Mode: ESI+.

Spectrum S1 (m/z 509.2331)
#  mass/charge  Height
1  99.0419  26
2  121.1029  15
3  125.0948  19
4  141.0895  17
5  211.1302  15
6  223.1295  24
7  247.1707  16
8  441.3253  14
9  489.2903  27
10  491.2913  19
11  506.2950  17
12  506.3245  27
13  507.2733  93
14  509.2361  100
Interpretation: Not annotated. tR 4.4 min.

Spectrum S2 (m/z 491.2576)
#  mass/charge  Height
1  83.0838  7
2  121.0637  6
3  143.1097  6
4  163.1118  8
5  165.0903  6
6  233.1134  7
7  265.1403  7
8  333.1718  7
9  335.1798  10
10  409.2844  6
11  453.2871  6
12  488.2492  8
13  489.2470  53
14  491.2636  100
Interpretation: By mass alone: 163.1118 C11H15O+. tR 4.1 min.

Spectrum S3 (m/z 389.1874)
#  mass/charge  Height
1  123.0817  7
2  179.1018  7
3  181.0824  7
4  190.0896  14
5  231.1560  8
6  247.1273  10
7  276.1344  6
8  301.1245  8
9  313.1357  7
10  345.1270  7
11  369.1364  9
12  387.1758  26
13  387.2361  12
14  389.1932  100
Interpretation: No confident match or formula. tR 4.1 min.

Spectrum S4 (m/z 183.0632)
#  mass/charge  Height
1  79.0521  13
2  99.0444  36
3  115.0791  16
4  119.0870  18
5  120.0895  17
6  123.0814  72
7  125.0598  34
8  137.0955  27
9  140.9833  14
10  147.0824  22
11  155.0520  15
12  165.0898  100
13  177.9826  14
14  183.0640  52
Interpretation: By mass alone: 99.0444 C5H7O2+. tR 1.6 min.

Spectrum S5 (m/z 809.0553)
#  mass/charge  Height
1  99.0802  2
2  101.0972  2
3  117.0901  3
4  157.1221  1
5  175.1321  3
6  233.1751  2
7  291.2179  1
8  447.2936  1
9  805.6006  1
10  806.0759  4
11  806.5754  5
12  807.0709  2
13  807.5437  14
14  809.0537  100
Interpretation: By mass alone: 157.1221 C9H17O2+, 99.0802 C6H11O+. tR 8.2 min.

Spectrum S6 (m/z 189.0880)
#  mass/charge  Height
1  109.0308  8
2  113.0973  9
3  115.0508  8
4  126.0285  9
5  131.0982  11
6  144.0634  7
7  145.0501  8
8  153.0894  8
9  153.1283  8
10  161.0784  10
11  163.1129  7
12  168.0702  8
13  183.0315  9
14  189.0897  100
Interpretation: Best ion formula, uncertain: C10H14NaO2+. Another ion of the same compound would help confirm this. tR 2.4 min.

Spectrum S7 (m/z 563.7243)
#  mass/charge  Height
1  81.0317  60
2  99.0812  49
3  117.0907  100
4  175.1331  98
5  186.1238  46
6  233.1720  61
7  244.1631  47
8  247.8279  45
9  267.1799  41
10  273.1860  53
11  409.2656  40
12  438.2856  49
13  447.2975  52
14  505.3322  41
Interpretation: By mass alone: 117.0907 C6H13O2+. tR 8.7 min.

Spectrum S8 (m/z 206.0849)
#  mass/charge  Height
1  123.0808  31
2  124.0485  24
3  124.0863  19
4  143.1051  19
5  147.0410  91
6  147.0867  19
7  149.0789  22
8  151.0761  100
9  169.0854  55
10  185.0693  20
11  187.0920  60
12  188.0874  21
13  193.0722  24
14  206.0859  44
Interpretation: Not annotated. tR 1.3 min.

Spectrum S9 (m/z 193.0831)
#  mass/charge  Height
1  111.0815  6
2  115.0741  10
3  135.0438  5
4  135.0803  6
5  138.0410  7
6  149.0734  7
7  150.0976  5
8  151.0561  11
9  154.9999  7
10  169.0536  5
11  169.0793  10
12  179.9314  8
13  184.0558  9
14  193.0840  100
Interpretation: Best ion formula, uncertain: C9H14NaO3+. Another ion of the same compound would help confirm this. tR 1.3 min.

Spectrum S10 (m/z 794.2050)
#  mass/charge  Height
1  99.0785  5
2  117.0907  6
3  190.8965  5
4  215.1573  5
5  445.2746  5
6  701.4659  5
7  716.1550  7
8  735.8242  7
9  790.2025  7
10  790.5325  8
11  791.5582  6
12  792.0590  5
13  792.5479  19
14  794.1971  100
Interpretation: Mass differences fit C6H6 to 716.1550. By mass alone: 117.0907 C6H13O2+. tR 9.6 min.

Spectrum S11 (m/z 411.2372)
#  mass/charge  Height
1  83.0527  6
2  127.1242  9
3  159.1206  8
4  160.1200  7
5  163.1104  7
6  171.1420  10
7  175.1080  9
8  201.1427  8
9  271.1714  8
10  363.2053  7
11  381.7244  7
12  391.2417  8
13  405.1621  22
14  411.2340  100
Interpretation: Unknown. tR 5.3 min.
